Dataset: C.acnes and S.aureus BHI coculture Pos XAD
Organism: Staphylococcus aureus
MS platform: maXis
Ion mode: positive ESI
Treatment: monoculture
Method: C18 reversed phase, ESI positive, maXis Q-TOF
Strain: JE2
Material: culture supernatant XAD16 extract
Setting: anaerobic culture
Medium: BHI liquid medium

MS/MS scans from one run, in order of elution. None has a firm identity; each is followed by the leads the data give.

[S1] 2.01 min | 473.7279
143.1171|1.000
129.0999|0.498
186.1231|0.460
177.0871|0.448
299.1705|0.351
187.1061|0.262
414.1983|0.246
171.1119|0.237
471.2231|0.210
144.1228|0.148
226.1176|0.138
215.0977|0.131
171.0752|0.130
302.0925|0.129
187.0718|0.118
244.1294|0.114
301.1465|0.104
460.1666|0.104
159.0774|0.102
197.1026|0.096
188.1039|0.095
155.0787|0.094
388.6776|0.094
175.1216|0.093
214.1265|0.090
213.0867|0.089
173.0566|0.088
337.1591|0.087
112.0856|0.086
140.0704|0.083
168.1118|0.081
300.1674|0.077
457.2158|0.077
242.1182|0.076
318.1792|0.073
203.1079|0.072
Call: Fragments with one fitting formula: 171.0752 C7H11N2O3+, 140.0704 C7H10NO2+.

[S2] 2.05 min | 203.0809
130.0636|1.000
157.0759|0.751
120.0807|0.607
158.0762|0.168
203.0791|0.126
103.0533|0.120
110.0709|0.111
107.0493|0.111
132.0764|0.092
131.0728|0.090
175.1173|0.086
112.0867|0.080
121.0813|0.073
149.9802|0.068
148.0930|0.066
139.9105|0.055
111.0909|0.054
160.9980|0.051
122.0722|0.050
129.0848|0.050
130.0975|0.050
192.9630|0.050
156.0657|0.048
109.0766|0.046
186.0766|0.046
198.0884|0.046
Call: Mass differences fit CH2O2 to 157.0759. Ion formula C11H11N2O2+; adduct and structure open. Another ion of the same compound would help confirm this.

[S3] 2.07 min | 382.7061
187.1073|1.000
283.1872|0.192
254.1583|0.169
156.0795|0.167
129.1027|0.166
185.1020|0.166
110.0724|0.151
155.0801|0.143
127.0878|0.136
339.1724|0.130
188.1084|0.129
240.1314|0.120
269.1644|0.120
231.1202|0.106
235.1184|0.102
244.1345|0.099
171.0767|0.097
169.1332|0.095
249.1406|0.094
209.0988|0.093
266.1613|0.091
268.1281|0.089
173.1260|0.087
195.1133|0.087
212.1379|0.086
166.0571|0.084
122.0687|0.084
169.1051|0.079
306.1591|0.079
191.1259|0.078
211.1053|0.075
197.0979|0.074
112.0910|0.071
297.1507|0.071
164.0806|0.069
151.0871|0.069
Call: Fragments with one fitting formula: 156.0795 C11H10N+, 129.1027 C6H13N2O+.

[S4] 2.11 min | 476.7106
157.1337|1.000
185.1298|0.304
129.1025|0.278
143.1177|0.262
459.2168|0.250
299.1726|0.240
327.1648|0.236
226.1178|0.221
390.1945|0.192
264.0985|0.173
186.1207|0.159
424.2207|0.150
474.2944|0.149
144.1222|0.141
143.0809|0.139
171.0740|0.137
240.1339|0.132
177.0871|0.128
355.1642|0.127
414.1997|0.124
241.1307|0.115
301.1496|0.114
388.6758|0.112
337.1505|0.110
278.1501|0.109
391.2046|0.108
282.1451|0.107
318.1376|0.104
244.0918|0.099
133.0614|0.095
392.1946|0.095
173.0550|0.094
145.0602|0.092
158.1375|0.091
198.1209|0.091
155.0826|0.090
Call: Fragments with one fitting formula: 173.0550 C6H9N2O4+, 157.1337 C8H17N2O+, 145.0602 C5H9N2O3+, 143.1177 C7H15N2O+, 143.0809 C6H11N2O2+, 129.1025 C6H13N2O+.

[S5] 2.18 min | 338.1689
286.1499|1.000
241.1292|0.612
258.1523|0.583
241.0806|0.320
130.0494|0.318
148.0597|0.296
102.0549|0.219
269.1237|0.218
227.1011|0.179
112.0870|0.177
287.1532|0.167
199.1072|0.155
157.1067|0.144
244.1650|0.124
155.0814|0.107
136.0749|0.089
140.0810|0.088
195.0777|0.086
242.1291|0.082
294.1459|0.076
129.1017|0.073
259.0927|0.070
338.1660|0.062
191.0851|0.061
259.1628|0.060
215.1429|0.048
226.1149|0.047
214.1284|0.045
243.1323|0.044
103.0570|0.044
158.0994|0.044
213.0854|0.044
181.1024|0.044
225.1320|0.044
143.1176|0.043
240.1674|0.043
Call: Fragments with one fitting formula: 140.0810 C6H10N3O+, 130.0494 C5H8NO3+, 102.0549 C4H8NO2+.

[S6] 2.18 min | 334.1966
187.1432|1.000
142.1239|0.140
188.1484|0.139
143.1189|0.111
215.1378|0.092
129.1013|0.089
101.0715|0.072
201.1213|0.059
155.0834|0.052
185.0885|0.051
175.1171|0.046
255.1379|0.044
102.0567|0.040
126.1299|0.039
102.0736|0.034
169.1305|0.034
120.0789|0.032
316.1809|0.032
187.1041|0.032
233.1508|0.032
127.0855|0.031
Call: Likely formula C14H27N3O6 ([M+H]+, ion C14H28N3O6+). Likely class: Polypeptides. A better scan would help confirm this.
Structure candidates for C14H27N3O6 [M+H]+, most likely first: Leu-Thr-Thr, CC(C)CC(N)C(=O)NC(C(=O)NC(C(=O)O)C(C)O)C(C)O 0.09; Ile-Thr-Thr, CCC(C)C(N)C(=O)NC(C(=O)NC(C(=O)O)C(C)O)C(C)O 0.03; Thr-Ile-Thr, CCC(C)C(NC(=O)C(N)C(C)O)C(=O)NC(C(=O)O)C(C)O 0.03; none of these 0.85

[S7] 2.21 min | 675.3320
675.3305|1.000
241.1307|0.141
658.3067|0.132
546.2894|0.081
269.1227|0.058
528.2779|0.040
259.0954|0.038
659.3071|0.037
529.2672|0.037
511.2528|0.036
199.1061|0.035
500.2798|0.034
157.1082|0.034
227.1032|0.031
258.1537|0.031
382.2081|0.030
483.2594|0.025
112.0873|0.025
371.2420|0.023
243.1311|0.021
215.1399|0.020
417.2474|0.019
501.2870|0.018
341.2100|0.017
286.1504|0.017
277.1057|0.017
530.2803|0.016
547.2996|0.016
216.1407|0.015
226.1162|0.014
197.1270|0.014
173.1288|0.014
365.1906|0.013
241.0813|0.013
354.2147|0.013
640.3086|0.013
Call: Mass differences fit NH3 to 658.3067, C5H7NO3 to 546.2894. Likely formula C27H46N8O12 ([M+H]+, ion C27H47N8O12+).
Structure candidates for C27H46N8O12 [M+H]+, most likely first: CC(C)CC(NC(=O)C(CCC(=O)O)NC(=O)C(N)CCCN=C(N)N)C(=O)NC(CCC(=O)O)C(=O)NC(CCC(=O)O)C(=O)O 0.16; CCC(C)C(NC(=O)C(CCC(=O)O)NC(=O)C(N)CCCNC(=N)N)C(=O)NC(CCC(=O)O)C(=O)NC(CCC(=O)O)C(=O)O (in silico) 0.05; none of these 0.79

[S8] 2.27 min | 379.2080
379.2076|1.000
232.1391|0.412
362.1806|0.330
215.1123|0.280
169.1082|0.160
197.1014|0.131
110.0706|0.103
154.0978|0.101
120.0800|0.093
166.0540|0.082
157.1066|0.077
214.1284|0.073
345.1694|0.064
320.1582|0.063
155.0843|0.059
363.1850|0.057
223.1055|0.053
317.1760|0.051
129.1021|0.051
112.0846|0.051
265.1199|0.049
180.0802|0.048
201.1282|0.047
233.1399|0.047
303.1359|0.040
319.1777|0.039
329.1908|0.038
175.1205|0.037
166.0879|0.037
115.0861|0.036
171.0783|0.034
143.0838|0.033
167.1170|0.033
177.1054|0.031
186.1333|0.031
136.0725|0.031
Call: Mass differences fit NH3 to 362.1806. Likely Arg-Gly-Phe, NC(N)=NCCCC(N)C(=O)NCC(=O)NC(Cc1ccccc1)C(=O)O or a close isomer (C17H26N6O4, [M+H]+).
Structure candidates for C17H26N6O4 [M+H]+, most likely first: Arg-Gly-Phe, NC(N)=NCCCC(N)C(=O)NCC(=O)NC(Cc1ccccc1)C(=O)O 0.71; none of these 0.29

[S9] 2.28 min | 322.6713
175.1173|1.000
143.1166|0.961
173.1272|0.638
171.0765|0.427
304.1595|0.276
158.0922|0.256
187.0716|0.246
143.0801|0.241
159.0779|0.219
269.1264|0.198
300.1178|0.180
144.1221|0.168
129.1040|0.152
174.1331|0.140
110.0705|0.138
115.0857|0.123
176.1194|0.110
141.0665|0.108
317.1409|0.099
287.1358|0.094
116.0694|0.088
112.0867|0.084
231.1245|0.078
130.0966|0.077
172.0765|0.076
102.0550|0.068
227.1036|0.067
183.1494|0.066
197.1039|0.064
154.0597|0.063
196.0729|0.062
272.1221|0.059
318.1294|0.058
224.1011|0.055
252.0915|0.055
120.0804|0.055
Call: Fragments with one fitting formula: 120.0804 C8H10N+, 116.0694 C5H10NO2+, 115.0857 C5H11N2O+, 110.0705 C5H8N3+, 102.0550 C4H8NO2+.

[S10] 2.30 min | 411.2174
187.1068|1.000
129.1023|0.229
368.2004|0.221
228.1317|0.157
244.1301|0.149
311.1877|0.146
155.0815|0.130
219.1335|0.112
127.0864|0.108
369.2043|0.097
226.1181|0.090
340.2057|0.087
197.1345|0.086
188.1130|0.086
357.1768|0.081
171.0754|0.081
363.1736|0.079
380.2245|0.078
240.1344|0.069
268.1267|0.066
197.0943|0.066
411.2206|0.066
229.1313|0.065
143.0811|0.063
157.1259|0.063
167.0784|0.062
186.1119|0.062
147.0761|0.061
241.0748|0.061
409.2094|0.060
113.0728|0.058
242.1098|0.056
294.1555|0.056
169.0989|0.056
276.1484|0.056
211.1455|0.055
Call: Fragments with one fitting formula: 171.0754 C7H11N2O3+, 143.0811 C6H11N2O2+, 129.1023 C6H13N2O+, 127.0864 C6H11N2O+.

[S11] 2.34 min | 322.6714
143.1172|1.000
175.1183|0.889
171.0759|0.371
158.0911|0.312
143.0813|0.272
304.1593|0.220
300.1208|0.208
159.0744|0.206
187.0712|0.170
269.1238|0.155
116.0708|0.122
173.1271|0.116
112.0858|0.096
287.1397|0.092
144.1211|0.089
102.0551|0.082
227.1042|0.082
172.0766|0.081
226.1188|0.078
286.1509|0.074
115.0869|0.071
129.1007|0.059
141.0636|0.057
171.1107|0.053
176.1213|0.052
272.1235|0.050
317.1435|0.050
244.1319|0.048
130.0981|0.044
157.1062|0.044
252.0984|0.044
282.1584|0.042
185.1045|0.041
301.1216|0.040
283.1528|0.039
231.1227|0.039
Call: Fragments with one fitting formula: 116.0708 C5H10NO2+, 115.0869 C5H11N2O+, 112.0858 C5H10N3+, 102.0551 C4H8NO2+.

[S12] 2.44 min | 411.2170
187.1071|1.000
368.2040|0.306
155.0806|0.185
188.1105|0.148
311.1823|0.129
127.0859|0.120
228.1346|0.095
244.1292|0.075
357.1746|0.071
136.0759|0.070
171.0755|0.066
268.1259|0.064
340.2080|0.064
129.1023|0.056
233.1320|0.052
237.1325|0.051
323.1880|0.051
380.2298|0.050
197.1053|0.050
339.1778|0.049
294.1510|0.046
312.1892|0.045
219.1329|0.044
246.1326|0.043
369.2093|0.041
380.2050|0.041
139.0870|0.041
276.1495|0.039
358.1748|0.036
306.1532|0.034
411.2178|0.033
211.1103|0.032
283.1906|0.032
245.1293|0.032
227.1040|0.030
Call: Fragments with one fitting formula: 171.0755 C7H11N2O3+, 136.0759 C8H10NO+, 129.1023 C6H13N2O+.

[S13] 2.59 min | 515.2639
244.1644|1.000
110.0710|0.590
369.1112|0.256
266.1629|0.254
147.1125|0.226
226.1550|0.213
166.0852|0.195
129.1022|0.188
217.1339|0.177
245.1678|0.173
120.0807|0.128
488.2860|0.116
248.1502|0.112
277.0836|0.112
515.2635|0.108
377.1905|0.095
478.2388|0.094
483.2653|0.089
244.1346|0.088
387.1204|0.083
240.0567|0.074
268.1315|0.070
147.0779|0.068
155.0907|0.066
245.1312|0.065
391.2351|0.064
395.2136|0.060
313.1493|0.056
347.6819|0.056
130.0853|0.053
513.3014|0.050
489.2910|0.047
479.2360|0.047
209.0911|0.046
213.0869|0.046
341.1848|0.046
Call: Fragments with one fitting formula: 129.1022 C6H13N2O+, 120.0807 C8H10N+.

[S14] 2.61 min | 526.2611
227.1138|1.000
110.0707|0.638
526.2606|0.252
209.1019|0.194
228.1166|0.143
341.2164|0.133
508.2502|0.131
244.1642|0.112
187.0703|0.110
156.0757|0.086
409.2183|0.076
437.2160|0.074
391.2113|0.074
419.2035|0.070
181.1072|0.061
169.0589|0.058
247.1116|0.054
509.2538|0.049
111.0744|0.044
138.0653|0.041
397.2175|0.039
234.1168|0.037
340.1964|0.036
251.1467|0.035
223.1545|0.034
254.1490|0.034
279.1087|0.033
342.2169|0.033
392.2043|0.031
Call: Mass differences fit H2O to 508.2502. [M+H]+ of C22H35N7O8; a weak lead is CC(C)CC(NC(=O)CNC(=O)C(N)CCC(=O)O)C(=O)NC(Cc1cnc[nH]1)C(=O)NC(C)C(=O)O or something close to it. Likely class: Polypeptides.
Structure candidates for C22H35N7O8 [M+H]+, most likely first: CC(C)CC(NC(=O)CNC(=O)C(N)CCC(=O)O)C(=O)NC(Cc1cnc[nH]1)C(=O)NC(C)C(=O)O 0.24; CCC(C)C(NC(=O)CNC(=O)C(N)CCC(=O)O)C(=O)NC(Cc1cnc[nH]1)C(=O)NC(C)C(=O)O (in silico) 0.03; none of these 0.73

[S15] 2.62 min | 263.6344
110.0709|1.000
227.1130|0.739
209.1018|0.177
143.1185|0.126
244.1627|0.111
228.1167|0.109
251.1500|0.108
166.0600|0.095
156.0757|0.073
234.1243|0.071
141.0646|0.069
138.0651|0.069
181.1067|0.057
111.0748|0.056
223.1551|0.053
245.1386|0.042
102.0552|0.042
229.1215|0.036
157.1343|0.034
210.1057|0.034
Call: No confident match or formula.

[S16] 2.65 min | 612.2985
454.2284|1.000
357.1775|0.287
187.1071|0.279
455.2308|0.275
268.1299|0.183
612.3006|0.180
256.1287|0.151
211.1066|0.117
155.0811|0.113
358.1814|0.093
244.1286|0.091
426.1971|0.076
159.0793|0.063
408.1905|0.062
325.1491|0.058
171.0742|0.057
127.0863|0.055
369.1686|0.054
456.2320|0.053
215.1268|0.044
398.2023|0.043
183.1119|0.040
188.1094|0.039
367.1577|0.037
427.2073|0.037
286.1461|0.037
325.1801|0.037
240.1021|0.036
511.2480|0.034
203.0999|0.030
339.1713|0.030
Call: Best ion formula, uncertain: C26H42N7O10+.
